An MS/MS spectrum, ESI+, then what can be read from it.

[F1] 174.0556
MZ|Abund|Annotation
71.0495|0.073|
81.0701|0.144|
84.9598|0.066|
109.0652|0.054|
114.0914|0.079|
122.0195|0.223|
126.9559|0.065|
130.0397|0.061|
146.0602|1.000|C9H8NO+ loss of CO
148.9775|0.069|
150.0143|0.394|
151.9379|0.152|
156.1023|0.059|
174.0552|0.671|precursor
ID: C10H8NO2+; most likely C10H7NO2 as [M+H]+. No structure assigned. RT = 1.2 min
